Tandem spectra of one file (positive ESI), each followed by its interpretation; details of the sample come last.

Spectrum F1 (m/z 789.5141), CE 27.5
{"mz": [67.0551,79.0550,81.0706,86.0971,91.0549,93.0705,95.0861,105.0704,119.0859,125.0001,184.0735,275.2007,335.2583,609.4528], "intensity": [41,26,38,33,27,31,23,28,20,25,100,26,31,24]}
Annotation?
Losses from the precursor: C6H12O6 to 609.4528. Low-mass fragments fit 119.0859 C9H11+, 105.0704 C8H9+, 95.0861 C7H11+, 93.0705 C7H9+, 91.0549 C7H7+, 86.0971 C5H12N+, 81.0706 C6H9+, 79.0550 C6H7+.

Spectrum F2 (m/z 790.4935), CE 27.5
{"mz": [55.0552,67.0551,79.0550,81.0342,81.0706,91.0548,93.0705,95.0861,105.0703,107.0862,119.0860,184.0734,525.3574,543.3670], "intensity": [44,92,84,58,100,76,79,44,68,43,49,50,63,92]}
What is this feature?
Low-mass fragments fit 119.0860 C9H11+, 107.0862 C8H11+, 105.0703 C8H9+, 95.0861 C7H11+, 93.0705 C7H9+, 91.0548 C7H7+, 81.0706 C6H9+, 81.0342 C5H5O+, 79.0550 C6H7+.

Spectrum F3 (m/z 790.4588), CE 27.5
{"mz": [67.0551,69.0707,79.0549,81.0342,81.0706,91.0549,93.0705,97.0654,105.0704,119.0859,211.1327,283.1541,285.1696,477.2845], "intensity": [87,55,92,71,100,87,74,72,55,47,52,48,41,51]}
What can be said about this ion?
Low-mass fragments fit 119.0859 C9H11+, 105.0704 C8H9+, 97.0654 C6H9O+, 93.0705 C7H9+, 91.0549 C7H7+, 81.0706 C6H9+, 81.0342 C5H5O+, 79.0549 C6H7+.

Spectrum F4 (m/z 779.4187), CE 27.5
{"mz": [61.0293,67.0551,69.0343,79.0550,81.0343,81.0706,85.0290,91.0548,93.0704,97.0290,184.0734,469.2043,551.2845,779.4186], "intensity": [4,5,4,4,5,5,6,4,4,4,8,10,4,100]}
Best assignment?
Low-mass fragments fit 97.0290 C5H5O2+, 93.0704 C7H9+, 91.0548 C7H7+, 85.0290 C4H5O2+, 81.0706 C6H9+, 79.0550 C6H7+.

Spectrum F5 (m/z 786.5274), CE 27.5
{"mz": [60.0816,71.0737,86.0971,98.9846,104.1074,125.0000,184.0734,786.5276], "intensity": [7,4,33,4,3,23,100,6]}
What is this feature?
Probably PC 34:4;O2, C42H76NO10P, as [M+H]+.
Peaks: m/z 60.0816 C3H10N+ | m/z 86.0971 C5H12N+ | m/z 98.9846 H4O4P+ | m/z 125.0000 C2H6O4P+ | m/z 184.0734 C5H15NO4P+ | m/z 786.5276 C42H77NO10P+ (precursor)

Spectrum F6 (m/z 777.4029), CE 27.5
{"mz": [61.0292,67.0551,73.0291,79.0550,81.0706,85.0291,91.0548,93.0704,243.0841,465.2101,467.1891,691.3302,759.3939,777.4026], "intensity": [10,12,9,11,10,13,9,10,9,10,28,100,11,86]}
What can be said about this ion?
Ion C39H62NaO14+, likely [M+Na]+ of C39H62O14; structure open.
Peaks: m/z 61.0292 C2H5O2+ | m/z 67.0551 C5H7+ | m/z 73.0291 C3H5O2+ | m/z 79.0550 C6H7+ | m/z 81.0706 C6H9+ | m/z 85.0291 C4H5O2+ | m/z 91.0548 C7H7+ | m/z 93.0704 C7H9+ | m/z 243.0841 C9H16NaO6+ | m/z 465.2101 C22H34NaO9+ | m/z 467.1891 C21H32NaO10+ | m/z 691.3302 C34H52NaO13+ | m/z 759.3939 C39H60NaO13+ | m/z 777.4026 C39H62NaO14+ (precursor)

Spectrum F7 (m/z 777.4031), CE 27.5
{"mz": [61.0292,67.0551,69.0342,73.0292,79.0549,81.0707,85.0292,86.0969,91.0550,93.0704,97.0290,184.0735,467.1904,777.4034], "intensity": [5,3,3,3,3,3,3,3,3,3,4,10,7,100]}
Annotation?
Low-mass fragments fit 97.0290 C5H5O2+, 93.0704 C7H9+, 91.0550 C7H7+, 86.0969 C5H12N+, 85.0292 C4H5O2+, 79.0549 C6H7+, 73.0292 C3H5O2+, 69.0342 C4H5O+.

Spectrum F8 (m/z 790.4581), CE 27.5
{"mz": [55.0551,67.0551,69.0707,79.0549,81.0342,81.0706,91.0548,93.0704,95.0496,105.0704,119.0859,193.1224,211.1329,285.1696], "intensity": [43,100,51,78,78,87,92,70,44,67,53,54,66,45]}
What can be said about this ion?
Low-mass fragments fit 119.0859 C9H11+, 105.0704 C8H9+, 95.0496 C6H7O+, 93.0704 C7H9+, 91.0548 C7H7+, 81.0706 C6H9+, 81.0342 C5H5O+, 79.0549 C6H7+.

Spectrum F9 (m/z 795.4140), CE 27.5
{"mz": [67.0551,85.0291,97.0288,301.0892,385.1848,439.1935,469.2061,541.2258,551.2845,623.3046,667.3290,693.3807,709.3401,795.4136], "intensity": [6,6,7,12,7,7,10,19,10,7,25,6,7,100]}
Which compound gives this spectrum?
Ion C39H64NaO15+, likely [M+Na]+ of C39H64O15; structure open.
Peaks: m/z 67.0551 C5H7+ | m/z 85.0291 C4H5O2+ | m/z 97.0288 C5H5O2+ | m/z 301.0892 C11H18NaO8+ | m/z 385.1848 C17H30NaO8+ | m/z 439.1935 C20H32NaO9+ | m/z 541.2258 C24H38NaO12+ | m/z 623.3046 C30H48NaO12+ | m/z 667.3290 C32H52NaO13+ | m/z 709.3401 C34H54NaO14+ | m/z 795.4136 C39H64NaO15+ (precursor)

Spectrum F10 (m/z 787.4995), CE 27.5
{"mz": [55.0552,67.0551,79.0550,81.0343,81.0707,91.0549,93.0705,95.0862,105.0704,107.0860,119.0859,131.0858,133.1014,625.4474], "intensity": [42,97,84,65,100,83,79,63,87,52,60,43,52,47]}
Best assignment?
Losses from the precursor: C6H10O5 to 625.4474. Low-mass fragments fit 133.1014 C10H13+, 131.0858 C10H11+, 119.0859 C9H11+, 107.0860 C8H11+, 105.0704 C8H9+, 95.0862 C7H11+, 93.0705 C7H9+, 91.0549 C7H7+.

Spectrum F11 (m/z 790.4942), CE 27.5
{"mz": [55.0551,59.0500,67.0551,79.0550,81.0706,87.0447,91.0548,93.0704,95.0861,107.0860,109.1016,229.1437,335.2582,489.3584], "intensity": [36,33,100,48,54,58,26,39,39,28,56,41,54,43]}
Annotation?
Low-mass fragments fit 109.1016 C8H13+, 107.0860 C8H11+, 95.0861 C7H11+, 93.0704 C7H9+, 91.0548 C7H7+, 87.0447 C4H7O2+, 81.0706 C6H9+, 79.0550 C6H7+.

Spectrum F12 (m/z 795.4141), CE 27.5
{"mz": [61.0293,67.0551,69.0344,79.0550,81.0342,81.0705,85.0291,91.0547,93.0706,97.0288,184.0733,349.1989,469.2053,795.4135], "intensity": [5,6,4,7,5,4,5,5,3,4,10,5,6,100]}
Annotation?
Low-mass fragments fit 97.0288 C5H5O2+, 93.0706 C7H9+, 91.0547 C7H7+, 85.0291 C4H5O2+, 81.0705 C6H9+, 81.0342 C5H5O+, 79.0550 C6H7+.

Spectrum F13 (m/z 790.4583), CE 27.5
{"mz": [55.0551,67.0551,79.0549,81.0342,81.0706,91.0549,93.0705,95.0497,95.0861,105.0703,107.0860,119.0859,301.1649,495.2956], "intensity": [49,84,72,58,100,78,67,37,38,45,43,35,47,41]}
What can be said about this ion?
Low-mass fragments fit 119.0859 C9H11+, 107.0860 C8H11+, 105.0703 C8H9+, 95.0861 C7H11+, 95.0497 C6H7O+, 93.0705 C7H9+, 91.0549 C7H7+, 81.0706 C6H9+, 81.0342 C5H5O+, 79.0549 C6H7+.

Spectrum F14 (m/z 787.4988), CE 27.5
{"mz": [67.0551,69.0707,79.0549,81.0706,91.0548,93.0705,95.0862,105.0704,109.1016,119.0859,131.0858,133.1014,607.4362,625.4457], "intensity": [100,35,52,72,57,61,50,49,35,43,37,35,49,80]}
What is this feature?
Losses from the precursor: C6H10O5 to 625.4457, C6H12O6 to 607.4362. Low-mass fragments fit 133.1014 C10H13+, 131.0858 C10H11+, 119.0859 C9H11+, 109.1016 C8H13+, 105.0704 C8H9+, 95.0862 C7H11+, 93.0705 C7H9+, 91.0548 C7H7+, 81.0706 C6H9+, 79.0549 C6H7+.

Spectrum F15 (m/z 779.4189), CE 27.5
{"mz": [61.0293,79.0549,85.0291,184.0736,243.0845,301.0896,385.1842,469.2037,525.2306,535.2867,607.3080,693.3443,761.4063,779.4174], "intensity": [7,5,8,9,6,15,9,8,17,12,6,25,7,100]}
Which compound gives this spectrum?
Low-mass fragments fit 85.0291 C4H5O2+, 79.0549 C6H7+.

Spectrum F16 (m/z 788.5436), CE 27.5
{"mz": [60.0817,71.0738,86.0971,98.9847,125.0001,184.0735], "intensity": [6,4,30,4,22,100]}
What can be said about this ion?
Probably PS 36:2, C42H78NO10P, as [M+H]+.
Peaks: m/z 60.0817 C3H10N+ | m/z 86.0971 C5H12N+ | m/z 125.0001 C2H6O4P+ | m/z 184.0735 C5H15NO4P+

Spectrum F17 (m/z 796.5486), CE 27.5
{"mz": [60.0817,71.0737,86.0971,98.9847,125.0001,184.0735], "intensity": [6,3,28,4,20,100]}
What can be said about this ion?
Ion C44H79NO9P+, likely [M+H]+ of C44H78NO9P; structure open.
Peaks: m/z 60.0817 C3H10N+ | m/z 86.0971 C5H12N+ | m/z 125.0001 C2H6O4P+ | m/z 184.0735 C5H15NO4P+

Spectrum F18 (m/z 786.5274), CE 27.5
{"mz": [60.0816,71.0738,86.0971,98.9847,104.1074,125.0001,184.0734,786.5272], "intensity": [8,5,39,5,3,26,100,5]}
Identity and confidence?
Probably PC 34:4;O2, C42H76NO10P, as [M+H]+.
Peaks: m/z 60.0816 C3H10N+ | m/z 86.0971 C5H12N+ | m/z 98.9847 H4O4P+ | m/z 125.0001 C2H6O4P+ | m/z 184.0734 C5H15NO4P+ | m/z 786.5272 C42H77NO10P+ (precursor)

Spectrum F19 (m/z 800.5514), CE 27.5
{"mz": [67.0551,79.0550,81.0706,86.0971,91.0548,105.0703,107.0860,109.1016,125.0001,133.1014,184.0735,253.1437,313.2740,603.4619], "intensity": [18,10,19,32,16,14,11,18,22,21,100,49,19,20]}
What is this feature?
Low-mass fragments fit 133.1014 C10H13+, 109.1016 C8H13+, 107.0860 C8H11+, 105.0703 C8H9+, 91.0548 C7H7+, 86.0971 C5H12N+, 81.0706 C6H9+, 79.0550 C6H7+.

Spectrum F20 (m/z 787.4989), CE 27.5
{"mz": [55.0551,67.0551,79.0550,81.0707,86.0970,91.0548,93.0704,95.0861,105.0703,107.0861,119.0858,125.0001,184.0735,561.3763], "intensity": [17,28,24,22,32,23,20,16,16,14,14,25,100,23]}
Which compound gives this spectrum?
Low-mass fragments fit 119.0858 C9H11+, 107.0861 C8H11+, 105.0703 C8H9+, 95.0861 C7H11+, 93.0704 C7H9+, 91.0548 C7H7+, 86.0970 C5H12N+, 79.0550 C6H7+.

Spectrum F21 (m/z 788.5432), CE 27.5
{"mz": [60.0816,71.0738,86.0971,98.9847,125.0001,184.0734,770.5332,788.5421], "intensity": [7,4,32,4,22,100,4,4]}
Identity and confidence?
Probably PS 36:2, C42H78NO10P, as [M+H]+.
Peaks: m/z 60.0816 C3H10N+ | m/z 86.0971 C5H12N+ | m/z 125.0001 C2H6O4P+ | m/z 184.0734 C5H15NO4P+ | m/z 788.5421 C42H79NO10P+ (precursor)

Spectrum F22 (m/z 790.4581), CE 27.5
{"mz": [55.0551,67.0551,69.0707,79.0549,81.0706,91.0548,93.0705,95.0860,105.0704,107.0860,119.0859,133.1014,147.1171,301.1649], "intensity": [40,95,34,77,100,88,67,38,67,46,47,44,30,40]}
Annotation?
Low-mass fragments fit 147.1171 C11H15+, 133.1014 C10H13+, 119.0859 C9H11+, 107.0860 C8H11+, 105.0704 C8H9+, 95.0860 C7H11+, 93.0705 C7H9+, 91.0548 C7H7+, 81.0706 C6H9+, 79.0549 C6H7+.

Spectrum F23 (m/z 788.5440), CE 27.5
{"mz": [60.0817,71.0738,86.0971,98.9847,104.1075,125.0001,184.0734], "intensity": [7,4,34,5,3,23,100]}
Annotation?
Probably PS 36:2, C42H78NO10P, as [M+H]+.
Peaks: m/z 60.0817 C3H10N+ | m/z 86.0971 C5H12N+ | m/z 98.9847 H4O4P+ | m/z 125.0001 C2H6O4P+ | m/z 184.0734 C5H15NO4P+

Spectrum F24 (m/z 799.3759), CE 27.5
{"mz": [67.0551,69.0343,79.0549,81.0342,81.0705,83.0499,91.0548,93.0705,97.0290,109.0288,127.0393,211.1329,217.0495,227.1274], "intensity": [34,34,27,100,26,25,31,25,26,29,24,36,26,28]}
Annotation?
Low-mass fragments fit 127.0393 C6H7O3+, 109.0288 C6H5O2+, 97.0290 C5H5O2+, 93.0705 C7H9+, 91.0548 C7H7+, 83.0499 C5H7O+, 81.0705 C6H9+, 81.0342 C5H5O+, 79.0549 C6H7+.

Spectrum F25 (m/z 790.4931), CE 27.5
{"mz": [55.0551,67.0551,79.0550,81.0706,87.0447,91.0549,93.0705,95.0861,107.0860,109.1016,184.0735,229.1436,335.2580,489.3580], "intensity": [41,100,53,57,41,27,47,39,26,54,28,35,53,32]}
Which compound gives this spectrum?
Low-mass fragments fit 109.1016 C8H13+, 107.0860 C8H11+, 95.0861 C7H11+, 93.0705 C7H9+, 91.0549 C7H7+, 87.0447 C4H7O2+, 81.0706 C6H9+, 79.0550 C6H7+.

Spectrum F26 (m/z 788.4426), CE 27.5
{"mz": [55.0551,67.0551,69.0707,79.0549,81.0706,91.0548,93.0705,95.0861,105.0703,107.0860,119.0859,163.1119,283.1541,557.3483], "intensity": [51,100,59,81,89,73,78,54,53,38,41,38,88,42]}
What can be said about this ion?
Low-mass fragments fit 163.1119 C11H15O+, 119.0859 C9H11+, 107.0860 C8H11+, 105.0703 C8H9+, 95.0861 C7H11+, 93.0705 C7H9+, 91.0548 C7H7+, 81.0706 C6H9+, 79.0549 C6H7+.

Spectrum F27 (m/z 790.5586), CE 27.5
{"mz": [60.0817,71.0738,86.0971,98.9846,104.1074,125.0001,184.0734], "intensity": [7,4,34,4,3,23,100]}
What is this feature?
Tentatively the lipid PC 34:2;O2 (C42H80NO10P, [M+H]+).
Peaks: m/z 60.0817 C3H10N+ | m/z 86.0971 C5H12N+ | m/z 98.9846 H4O4P+ | m/z 125.0001 C2H6O4P+ | m/z 184.0734 C5H15NO4P+

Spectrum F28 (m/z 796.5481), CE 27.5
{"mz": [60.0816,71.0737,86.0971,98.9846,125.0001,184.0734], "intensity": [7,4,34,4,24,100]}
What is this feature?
Ion C44H79NO9P+, likely [M+H]+ of C44H78NO9P; structure open. Likely class: Glycerophospholipids.
Peaks: m/z 60.0816 C3H10N+ | m/z 86.0971 C5H12N+ | m/z 98.9846 H4O4P+ | m/z 125.0001 C2H6O4P+ | m/z 184.0734 C5H15NO4P+

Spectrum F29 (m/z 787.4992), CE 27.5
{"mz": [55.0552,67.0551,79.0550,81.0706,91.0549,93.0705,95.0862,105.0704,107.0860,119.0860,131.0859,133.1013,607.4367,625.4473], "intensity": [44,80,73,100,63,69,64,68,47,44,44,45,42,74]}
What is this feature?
Losses from the precursor: C6H10O5 to 625.4473, C6H12O6 to 607.4367. Low-mass fragments fit 133.1013 C10H13+, 131.0859 C10H11+, 119.0860 C9H11+, 107.0860 C8H11+, 105.0704 C8H9+, 95.0862 C7H11+, 93.0705 C7H9+, 91.0549 C7H7+, 81.0706 C6H9+.

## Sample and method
Species named by the depositors: Nyssa sinensis
Acquired on: Q Exactive
Study: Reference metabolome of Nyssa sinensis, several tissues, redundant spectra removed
